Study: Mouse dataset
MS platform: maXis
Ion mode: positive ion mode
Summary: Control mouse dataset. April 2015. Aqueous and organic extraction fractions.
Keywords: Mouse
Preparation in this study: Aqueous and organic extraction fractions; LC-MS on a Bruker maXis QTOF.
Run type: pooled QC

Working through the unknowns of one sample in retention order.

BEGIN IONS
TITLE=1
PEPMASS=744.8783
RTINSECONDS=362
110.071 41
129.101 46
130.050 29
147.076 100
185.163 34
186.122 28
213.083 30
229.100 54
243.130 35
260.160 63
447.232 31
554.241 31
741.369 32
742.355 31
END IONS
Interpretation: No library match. Formula: undetermined. Small ions: 147.076 C5H11N2O3+, 130.050 C5H8NO3+.

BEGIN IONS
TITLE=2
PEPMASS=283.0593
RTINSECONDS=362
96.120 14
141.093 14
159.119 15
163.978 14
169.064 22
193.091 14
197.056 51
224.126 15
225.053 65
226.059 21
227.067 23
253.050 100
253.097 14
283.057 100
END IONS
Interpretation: [M+H]+ of C16H10O5; probably Pseudobaptigenin, O=c1c(-c2ccc3c(c2)OCO3)coc2cc(O)ccc12 or a near isomer. Some main peaks are unassigned, so the spectrum may be mixed.

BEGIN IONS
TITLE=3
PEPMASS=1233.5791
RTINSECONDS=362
127.040 17
141.019 12
169.049 37 C8H9O4+
187.062 15
211.064 18
226.121 16
229.069 84 C10H13O6+
259.090 11
289.091 100 C12H17O8+
355.175 13 C18H27O7+
421.348 13
439.356 27 C30H47O2+
457.362 21
462.266 17
END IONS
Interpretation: Likely formula C59H92O27 ([M+H]+, ion C59H93O27+). Class: Organooxygen compounds. A better scan would help confirm this. Confidence 0.87.
Possible structures for C59H92O27 [M+H]+ (probability): CC(=O)OCC1OC(OC2C(O)COC(OC3C(O)C(C)(C)CC4C5=CCC6C7(C)CCC(OC8OC(C(=O)O)C(O)C(O)C8OC8OC(CO)C(O)C(O)C8O)C(C)(CO)C7CCC6(C)C5(C)CCC43C)C2O)C(O)C(OC(C)=O)C1OC(C)=O (in silico) (0.09); CC(=O)OCC1OC(OC2C(O)COC(OC3C(O)C(C)(C)CC4C5=CCC6C7(C)CCC(OC8OC(C(=O)O)C(O)C(O)C8OC8OC(CO)C(O)C(O)C8O)C(C)(CO)C7CCC6(C)C5(C)CCC43C)C2O)C(OC(C)=O)C(OC(C)=O)C1O (in silico) (0.04); not listed (0.87)

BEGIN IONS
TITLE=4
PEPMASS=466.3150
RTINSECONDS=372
135.115 16 C10H15+
159.116 20 C12H15+
199.148 21 C15H19+
209.131 27 C16H17+
213.161 16
319.241 28 C24H31+
337.251 45 C24H33O+
355.261 33 C24H35O2+
411.219 20
412.282 100 C26H38NO3+ (3 H2O lost)
413.285 19
429.230 28
447.241 70
448.243 18
END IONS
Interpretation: Likely glycocholic acid, CC(CCC(=O)NCC(=O)O)C1CCC2C3C(O)CC4CC(O)CCC4(C)C3CC(O)C12C (C26H43NO6, [M+H]+). Class: Steroids and steroid derivatives. Confidence 0.83.
Possible structures for C26H43NO6 [M+H]+ (probability): glycocholic acid, CC(CCC(=O)NCC(=O)O)C1CCC2C3C(O)CC4CC(O)CCC4(C)C3CC(O)C12C (0.83); not listed (0.17)

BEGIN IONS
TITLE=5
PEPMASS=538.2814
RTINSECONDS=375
129.103 35
136.075 61 C8H10NO+
148.004 50 C2H7NNaO3S+
175.119 20
175.148 18 C13H19+
201.122 100
217.079 28
337.255 20
395.257 18 C21H40NaO3S+
413.261 27
466.256 18
484.239 28
518.292 32
520.271 25 C26H43NNaO6S+ (H2O lost)
END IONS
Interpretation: The ion is C26H45NNaO7S+. Class: Steroids and steroid derivatives. A better scan would help confirm this. Confidence 0.98.

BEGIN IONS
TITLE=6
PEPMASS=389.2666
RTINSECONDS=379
105.070 27 C8H9+
119.085 28 C9H11+
133.101 29 C10H13+
145.100 30 C11H13+
159.116 53 C12H15+
161.131 35 C12H17+
173.132 37 C13H17+
185.130 35
197.130 41
199.146 29
335.236 42 C24H31O+ (3 H2O lost)
337.251 28
353.245 45 C24H33O2+ (2 H2O lost)
355.262 100
END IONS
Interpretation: The ion is C24H37O4+. Class: Steroids and steroid derivatives. Confidence 1.00.

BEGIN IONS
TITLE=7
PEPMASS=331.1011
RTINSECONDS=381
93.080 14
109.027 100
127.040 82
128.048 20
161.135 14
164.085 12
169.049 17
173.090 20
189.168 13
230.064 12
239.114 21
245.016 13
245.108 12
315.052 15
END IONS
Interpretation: Best ion formula, uncertain: C14H19O9+. A better scan would help confirm this. Some main peaks are unassigned, so the spectrum may be mixed.

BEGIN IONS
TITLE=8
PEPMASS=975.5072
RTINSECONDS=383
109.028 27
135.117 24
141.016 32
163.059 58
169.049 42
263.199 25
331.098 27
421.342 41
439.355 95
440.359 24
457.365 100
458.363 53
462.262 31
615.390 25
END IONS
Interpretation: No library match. Formula: undetermined. Small ions: 135.117 C10H15+.

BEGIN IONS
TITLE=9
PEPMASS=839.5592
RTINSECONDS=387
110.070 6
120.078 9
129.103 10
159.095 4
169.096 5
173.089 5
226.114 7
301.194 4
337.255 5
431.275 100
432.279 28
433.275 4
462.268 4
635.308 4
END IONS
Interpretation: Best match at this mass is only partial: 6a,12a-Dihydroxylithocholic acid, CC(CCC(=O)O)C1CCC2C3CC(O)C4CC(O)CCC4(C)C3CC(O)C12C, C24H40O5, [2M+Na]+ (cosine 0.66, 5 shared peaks). Formula: undetermined. Small ions: 110.070 C5H8N3+.

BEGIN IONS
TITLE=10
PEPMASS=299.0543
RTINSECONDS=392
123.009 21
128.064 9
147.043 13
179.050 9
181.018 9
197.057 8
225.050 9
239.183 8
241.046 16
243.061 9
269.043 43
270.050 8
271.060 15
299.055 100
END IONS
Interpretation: The ion is C16H11O6+.

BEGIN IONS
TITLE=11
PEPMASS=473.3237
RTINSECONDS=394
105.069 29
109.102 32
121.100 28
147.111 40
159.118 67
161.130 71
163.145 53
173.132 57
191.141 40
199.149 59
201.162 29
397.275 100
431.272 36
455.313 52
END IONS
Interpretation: The ion is C29H45O5+. A better scan would help confirm this.

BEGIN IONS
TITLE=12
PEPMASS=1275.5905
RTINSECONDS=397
109.028 48 C6H5O2+
127.039 9 C6H7O3+
169.049 100 C8H9O4+
170.053 9
211.058 12 C10H11O5+
257.122 11 C9H21O8+
271.079 27 C12H15O7+
331.102 67 C14H19O9+
332.104 15
421.351 15 C23H49O6+
422.353 9
439.355 26 C30H47O2+
457.367 24 C30H49O3+
464.279 10
END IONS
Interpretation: [M+H]+ of C61H94O28; probably Soyasaponin Af, CC(=O)OCC1OC(OC2C(O)COC(OC3C(O)C(C)(C)CC4C5=CCC6C7(C)CCC(OC8OC(C(=O)O)C(O)C(O)C8OC8OC(CO)C(O)C(O)C8O)C(C)(CO)C7CCC6(C)C5(C)CCC43C)C2O)C(OC(C)=O)C(OC(C)=O)C1OC(C)=O or a near isomer. Class: Organooxygen compounds. Confidence 0.75.
Possible structures for C61H94O28 [M+H]+ (probability): Soyasaponin Af, CC(=O)OCC1OC(OC2C(O)COC(OC3C(O)C(C)(C)CC4C5=CCC6C7(C)CCC(OC8OC(C(=O)O)C(O)C(O)C8OC8OC(CO)C(O)C(O)C8O)C(C)(CO)C7CCC6(C)C5(C)CCC43C)C2O)C(OC(C)=O)C(OC(C)=O)C1OC(C)=O (0.75); not listed (0.25)

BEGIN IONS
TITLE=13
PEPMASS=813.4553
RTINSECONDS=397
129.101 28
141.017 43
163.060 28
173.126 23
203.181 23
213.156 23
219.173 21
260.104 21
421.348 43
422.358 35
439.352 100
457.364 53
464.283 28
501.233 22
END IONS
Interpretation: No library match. Formula: undetermined.

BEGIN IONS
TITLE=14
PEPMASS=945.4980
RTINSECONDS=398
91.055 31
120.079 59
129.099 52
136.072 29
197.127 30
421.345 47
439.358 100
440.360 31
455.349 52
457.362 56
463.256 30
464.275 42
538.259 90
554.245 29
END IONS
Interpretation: Best ion formula, uncertain: C47H77O19+.

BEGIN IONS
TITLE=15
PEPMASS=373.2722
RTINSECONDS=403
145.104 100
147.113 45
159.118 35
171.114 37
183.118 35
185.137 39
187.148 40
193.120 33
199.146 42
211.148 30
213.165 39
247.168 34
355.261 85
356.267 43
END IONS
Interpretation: The ion is C24H37O3+.

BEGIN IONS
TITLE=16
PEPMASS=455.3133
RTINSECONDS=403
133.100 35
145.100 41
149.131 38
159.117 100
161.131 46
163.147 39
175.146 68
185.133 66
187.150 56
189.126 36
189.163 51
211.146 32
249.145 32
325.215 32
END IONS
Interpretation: The ion is C29H43O4+.

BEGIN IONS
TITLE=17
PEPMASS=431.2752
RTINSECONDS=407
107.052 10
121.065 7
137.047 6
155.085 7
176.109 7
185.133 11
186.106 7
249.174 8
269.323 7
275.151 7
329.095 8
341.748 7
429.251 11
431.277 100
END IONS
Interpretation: The ion is C24H40NaO5+. A better scan would help confirm this.

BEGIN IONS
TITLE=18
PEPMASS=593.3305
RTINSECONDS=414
124.077 8
180.101 100 C10H14NO2+
181.104 16
182.105 3
201.135 2
303.168 58 C17H23N2O3+
304.173 14
305.179 3
343.163 20 C19H23N2O4+
344.168 11 C14H24N4O6+•
345.177 3
447.232 3
468.244 11
469.246 3
END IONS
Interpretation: Tentatively Urobilinogen, CCC1=C(C)C(Cc2[nH]c(Cc3[nH]c(CC4NC(=O)C(C)=C4CC)c(C)c3CCC(=O)O)c(CCC(=O)O)c2C)NC1=O (C33H44N4O6, [M+H]+). Class: Tetrapyrroles and derivatives. Confidence 0.63.
Possible structures for C33H44N4O6 [M+H]+ (probability): Urobilinogen, CCC1=C(C)C(Cc2[nH]c(Cc3[nH]c(CC4NC(=O)C(C)=C4CC)c(C)c3CCC(=O)O)c(CCC(=O)O)c2C)NC1=O (0.63); CCC1=C(C)C(Cc2[nH]c(Cc3[nH]c(CC4NC(=O)C(CC)=C4C)c(C)c3CCC(=O)O)c(CCC(=O)O)c2C)NC1=O (0.06); not listed (0.31)

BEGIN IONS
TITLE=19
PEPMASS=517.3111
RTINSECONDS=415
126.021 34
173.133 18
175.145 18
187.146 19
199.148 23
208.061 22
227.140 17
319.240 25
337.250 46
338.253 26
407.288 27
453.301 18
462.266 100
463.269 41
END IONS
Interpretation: Best ion formula, uncertain: C30H45O7+. A better scan would help confirm this. Some main peaks are unassigned, so the spectrum may be mixed.

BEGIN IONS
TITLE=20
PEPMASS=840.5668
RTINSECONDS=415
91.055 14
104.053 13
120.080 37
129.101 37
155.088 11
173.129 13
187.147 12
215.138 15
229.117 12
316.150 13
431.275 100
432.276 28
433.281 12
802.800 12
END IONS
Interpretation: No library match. Formula: undetermined. Small ions: 120.080 C8H10N+, 91.055 C7H7+. Possible markers: 120.080 (phenylalanine immonium).

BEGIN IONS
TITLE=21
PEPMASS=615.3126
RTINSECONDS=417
110.069 10 C3H9N3Na+
159.075 14 C6H11N2O3+
202.083 41 C10H13NNaO2+
274.112 10
303.167 10
313.154 100
314.155 33
325.153 25
326.152 10
365.157 14 C18H22N4NaO3+
448.250 11
521.277 10
574.825 10
615.308 27 C33H44N4NaO6+ (precursor)
END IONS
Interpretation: Best ion formula, uncertain: C33H44N4NaO6+. Class: Tetrapyrroles and derivatives. Confidence 0.70.
Possible structures for C33H44N4O6 [M+Na]+ (probability): Urobilinogen, CCC1=C(C)C(Cc2[nH]c(Cc3[nH]c(CC4NC(=O)C(C)=C4CC)c(C)c3CCC(=O)O)c(CCC(=O)O)c2C)NC1=O (0.47); CCC1=C(C)C(Cc2[nH]c(Cc3[nH]c(CC4NC(=O)C(CC)=C4C)c(C)c3CCC(=O)O)c(CCC(=O)O)c2C)NC1=O (0.03); CCC1=C(C)C(Cc2[nH]c(Cc3[nH]c(C=C4NC(=O)C(C)C4CC)c(C)c3CCC(=O)O)c(CCC(=O)O)c2C)NC1=O (0.03); not listed (0.47)

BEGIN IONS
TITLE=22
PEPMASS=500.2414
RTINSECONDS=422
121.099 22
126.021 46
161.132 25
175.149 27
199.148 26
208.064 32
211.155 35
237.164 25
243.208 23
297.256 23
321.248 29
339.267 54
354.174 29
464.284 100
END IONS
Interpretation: Best ion formula, uncertain: C24H39NO8P+. Possibly formed in the source.

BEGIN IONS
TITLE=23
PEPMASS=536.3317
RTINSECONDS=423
104.106 16 C5H14NO+
121.103 9
124.999 14 C2H6O4P+
125.059 9 C7H9O2+
148.003 10
166.067 11
184.072 100 C5H15NO4P+
261.021 11
335.025 11
363.663 9
481.082 10
495.304 21 C24H48O8P+ (C2H3N lost)
518.322 18 C26H49NO7P+ (H2O lost)
519.326 11
END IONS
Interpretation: Tentatively the lipid PC 18:1 (C26H50NO8P, [M+H]+). Confidence 0.67.

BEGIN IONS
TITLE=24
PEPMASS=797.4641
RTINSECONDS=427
120.078 26
129.100 26
141.017 59 C6H5O4+
177.039 19 C6H9O6+
177.163 20 C13H21+
203.179 36 C15H23+
217.192 24
383.329 21 C27H43O+
405.346 22
423.361 100 C30H47O+
424.366 47
441.371 83 C30H49O2+
442.374 24
599.387 19
END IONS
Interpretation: Likely formula C42H68O14 ([M+H]+, ion C42H69O14+). Confidence 0.86.
Possible structures for C42H68O14 [M+H]+ (probability): Soyasaponin III, CC1(C)CC(O)C2(C)CCC3(C)C(=CCC4C5(C)CCC(OC6OC(C(=O)O)C(O)C(O)C6OC6OC(CO)C(O)C(O)C6O)C(C)(CO)C5CCC43C)C2C1 (0.45); CC1(C)CC2C3=CCC4C5(C)CCC(OC6OC(C(=O)O)C(O)C(O)C6OC6OC(CO)C(O)C(O)C6O)C(C)(CO)C5CCC4(C)C3(C)CCC2(C)CC1O (0.11); CC1(C)CCC2(CO)C(O)CC3(C)C(=CCC4C5(C)CCC(OC6OC(C(=O)O)C(O)C(O)C6OC6OC(CO)C(O)C(O)C6O)C(C)(C)C5CCC43C)C2C1 (0.03); not listed (0.41)

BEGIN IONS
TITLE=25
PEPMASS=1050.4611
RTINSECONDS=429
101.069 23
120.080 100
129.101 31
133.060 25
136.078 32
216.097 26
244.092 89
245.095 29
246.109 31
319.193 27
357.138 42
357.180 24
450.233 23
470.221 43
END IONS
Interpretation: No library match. Formula: undetermined. Small ions: 120.080 C8H10N+. Possible markers: 120.080 (phenylalanine immonium).

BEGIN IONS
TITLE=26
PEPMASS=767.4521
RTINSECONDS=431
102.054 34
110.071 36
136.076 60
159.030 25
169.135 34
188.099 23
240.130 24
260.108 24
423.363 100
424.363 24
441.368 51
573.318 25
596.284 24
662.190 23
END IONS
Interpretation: The ion is C41H67O13+. A better scan would help confirm this.

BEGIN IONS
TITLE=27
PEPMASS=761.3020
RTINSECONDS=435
103.058 7
129.102 14
136.076 5 C8H10NO+
171.072 5
171.110 5
203.113 5 C7H15N4O3+
272.116 5 C18H14N3+
299.137 100 C17H19N2O3+
300.141 22
444.232 5
475.169 30 C23H27N2O9+
476.173 12
652.307 6
737.337 5
END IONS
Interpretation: Best ion formula, uncertain: C39H45N4O12+. Confidence 0.59.
Possible structures for C39H44N4O12 [M+H]+ (probability): Bilirubin glucuronide, C=CC1=C(C)C(=Cc2[nH]c(Cc3[nH]c(C=C4NC(=O)C(C)=C4C=C)c(C)c3CCC(=O)O)c(CCC(=O)OC3OC(C(=O)O)C(O)C(O)C3O)c2C)NC1=O (0.30); mono(glucosyluronic acid)bilirubin, C=CC1=C(C)C(=Cc2[nH]c(Cc3[nH]c(C=C4NC(=O)C(C)=C4C=C)c(C)c3CCC(=O)OC3OC(C(=O)O)C(O)C(O)C3O)c(CCC(=O)O)c2C)NC1=O (0.08); C=CC1=C(C)C(=Cc2[nH]c(Cc3[nH]c(C=C4NC(=O)C(C)=C4C=C)c(C)c3CCC(=O)O)c(CCC(=O)OC3C(O)OC(C(=O)O)C(O)C3O)c2C)NC1=O (0.03); not listed (0.59)

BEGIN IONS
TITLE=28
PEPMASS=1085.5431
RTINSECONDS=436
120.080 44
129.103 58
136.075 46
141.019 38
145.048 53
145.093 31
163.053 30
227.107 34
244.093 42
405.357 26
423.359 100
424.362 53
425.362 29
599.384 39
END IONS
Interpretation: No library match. Formula: undetermined. Small ions: 141.019 C6H5O4+, 120.080 C8H10N+. Possible markers: 120.080 (phenylalanine immonium).

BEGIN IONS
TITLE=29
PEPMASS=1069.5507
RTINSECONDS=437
127.039 7 C6H7O3+
145.049 24 C6H9O4+
201.162 8 C15H21+
203.178 7 C15H23+
217.194 11 C16H25+
365.318 7 C27H41+
405.350 19 C30H45+
406.352 8
423.361 100 C30H47O+
424.364 33
441.374 7 C30H49O2+
567.402 15
581.378 8
599.393 11 C36H55O7+
END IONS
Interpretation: [M+H]+ of C54H84O21; probably Soyasaponin bg, CC1=C(O)C(=O)CC(OC2CC(C)(C)CC3C4=CCC5C6(C)CCC(OC7OC(C(=O)O)C(O)C(O)C7OC7OC(CO)C(O)C(O)C7OC7OC(C)C(O)C(O)C7O)C(C)(CO)C6CCC5(C)C4(C)CCC23C)O1 or a near isomer. Confidence 0.72.
Possible structures for C54H84O21 [M+H]+ (probability): Soyasaponin bg, CC1=C(O)C(=O)CC(OC2CC(C)(C)CC3C4=CCC5C6(C)CCC(OC7OC(C(=O)O)C(O)C(O)C7OC7OC(CO)C(O)C(O)C7OC7OC(C)C(O)C(O)C7O)C(C)(CO)C6CCC5(C)C4(C)CCC23C)O1 (0.72); not listed (0.28)
